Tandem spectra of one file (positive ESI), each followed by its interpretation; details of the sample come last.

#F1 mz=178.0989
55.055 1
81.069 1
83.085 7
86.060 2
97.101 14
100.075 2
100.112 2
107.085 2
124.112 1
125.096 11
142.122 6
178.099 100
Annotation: Mass differences fit HCl to 142.122. Tentatively 8-chlorooctanamide, NC(=O)CCCCCCCCl (C8H16ClNO, [M+H]+). Class: Fatty Acyls. Estimated probability 0.64. RT = 5.7 min.
Candidates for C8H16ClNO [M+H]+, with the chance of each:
  8-chlorooctanamide, NC(=O)CCCCCCCCl: 0.64
  not listed: 0.36

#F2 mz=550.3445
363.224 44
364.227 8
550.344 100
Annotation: Best ion formula, uncertain: C27H49N3NaO7+. Estimated probability 0.67. RT = 5.8 min

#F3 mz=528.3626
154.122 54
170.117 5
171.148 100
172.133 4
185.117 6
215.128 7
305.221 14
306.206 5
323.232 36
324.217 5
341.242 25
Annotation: By mass alone: 171.148 C9H19N2O+, 170.117 C9H16NO2+, 154.122 C9H16NO+. Candidate ion formulas, none certain: C27H50N3O7+ 0.14. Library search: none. RT = 5.8 min

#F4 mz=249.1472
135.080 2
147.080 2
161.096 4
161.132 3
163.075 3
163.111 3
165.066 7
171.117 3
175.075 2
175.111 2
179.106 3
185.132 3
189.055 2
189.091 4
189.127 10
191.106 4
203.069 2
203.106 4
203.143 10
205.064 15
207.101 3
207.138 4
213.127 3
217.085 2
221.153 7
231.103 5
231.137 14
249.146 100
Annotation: Mass differences fit H2O to 231.137, CO to 221.153, CH2O2 to 203.143, C2H4O2 to 189.127. By mass alone: 171.117 C13H15+, 163.111 C11H15O+, 161.132 C12H17+, 135.080 C9H11O+. No formula scored well. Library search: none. RT = 5.6 min

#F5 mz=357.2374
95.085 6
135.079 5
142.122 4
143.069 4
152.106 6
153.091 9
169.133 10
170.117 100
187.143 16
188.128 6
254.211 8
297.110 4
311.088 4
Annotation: Ion C18H33N2O5+, likely [M+H]+ of C18H32N2O5; structure open. Estimated probability 0.90. RT = 5.6 min.
Candidates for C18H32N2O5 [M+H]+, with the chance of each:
  NC(=O)CCCCCCCC(=O)NC(=O)CCCCCCCC(=O)O (in silico): 0.19
  not listed: 0.81

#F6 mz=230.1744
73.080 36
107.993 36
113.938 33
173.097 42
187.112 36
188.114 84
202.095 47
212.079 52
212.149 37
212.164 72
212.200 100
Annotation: Mass differences fit H2O to 212.164. Best ion formula, uncertain: C12H24NO3+. RT = 5.7 min

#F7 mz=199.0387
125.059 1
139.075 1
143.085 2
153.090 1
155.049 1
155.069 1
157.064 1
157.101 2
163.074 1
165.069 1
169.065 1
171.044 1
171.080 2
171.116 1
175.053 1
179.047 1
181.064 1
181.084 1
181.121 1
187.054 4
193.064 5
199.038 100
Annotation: Mass differences fit CO to 171.044, CO2 to 155.049. By mass alone: 125.059 C7H9O2+. No formula scored well. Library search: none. RT = 5.7 min

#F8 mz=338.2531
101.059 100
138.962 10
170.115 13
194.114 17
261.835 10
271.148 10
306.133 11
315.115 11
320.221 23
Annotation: Best ion formula, uncertain: C16H36NO6+. Another ion of the same compound would help confirm this. Estimated probability 0.59. RT = 5.7 min

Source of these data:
Source given for the study: environmental samples
Instrument: LTQ Orbitrap Elite
Material: sea spray aerosol on filter
Project: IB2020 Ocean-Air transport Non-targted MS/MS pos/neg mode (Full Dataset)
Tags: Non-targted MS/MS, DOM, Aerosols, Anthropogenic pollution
